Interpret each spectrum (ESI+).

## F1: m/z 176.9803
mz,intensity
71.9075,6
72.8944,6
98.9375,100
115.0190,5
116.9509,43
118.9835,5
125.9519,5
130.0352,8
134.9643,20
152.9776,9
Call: Reads as inorganic or metal-containing ion. RT 1.9 min.

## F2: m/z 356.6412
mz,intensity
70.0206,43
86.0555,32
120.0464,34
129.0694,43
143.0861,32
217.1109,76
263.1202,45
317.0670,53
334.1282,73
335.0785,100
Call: Fragments with one fitting formula: 143.0861 C11H11+, 129.0694 C10H9+. RT 2.5 min.

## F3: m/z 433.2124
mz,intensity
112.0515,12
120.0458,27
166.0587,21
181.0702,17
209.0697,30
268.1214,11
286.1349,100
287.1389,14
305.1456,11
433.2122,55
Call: Formula candidates: C18H33N4O6S+ (92% of fragment height). RT 2.1 min.

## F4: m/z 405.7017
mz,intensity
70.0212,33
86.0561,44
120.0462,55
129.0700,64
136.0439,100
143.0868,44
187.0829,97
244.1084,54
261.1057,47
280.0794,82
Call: Fragments with one fitting formula: 129.0700 C10H9+. RT 2.4 min.

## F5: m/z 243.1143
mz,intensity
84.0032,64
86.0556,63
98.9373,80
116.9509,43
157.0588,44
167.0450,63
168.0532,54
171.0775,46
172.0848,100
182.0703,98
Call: Unknown. RT 2.2 min.

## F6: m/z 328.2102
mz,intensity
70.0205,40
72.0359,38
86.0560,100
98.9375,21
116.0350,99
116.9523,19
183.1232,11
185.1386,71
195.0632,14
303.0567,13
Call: Fragments with one fitting formula: 116.0350 C4H6NO3+. RT 2.0 min.

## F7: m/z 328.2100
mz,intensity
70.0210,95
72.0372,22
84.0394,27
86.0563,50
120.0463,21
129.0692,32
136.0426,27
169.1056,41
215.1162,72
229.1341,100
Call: Fragments with one fitting formula: 129.0692 C10H9+. RT 2.5 min.

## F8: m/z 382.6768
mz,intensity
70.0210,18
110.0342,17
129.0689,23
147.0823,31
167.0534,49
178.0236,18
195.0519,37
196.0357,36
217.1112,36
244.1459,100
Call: Fragments with one fitting formula: 110.0342 C4H4N3O+. RT 2.3 min.

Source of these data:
Organism or sample type: Paenibacillus
Mass spectrometer: impact HD
Study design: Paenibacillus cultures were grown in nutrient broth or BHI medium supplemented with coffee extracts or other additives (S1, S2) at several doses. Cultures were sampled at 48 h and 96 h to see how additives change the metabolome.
Sample metadata: medium: BHI; material: bacterial culture extract; treatment: no additive; time: 96 h
Project: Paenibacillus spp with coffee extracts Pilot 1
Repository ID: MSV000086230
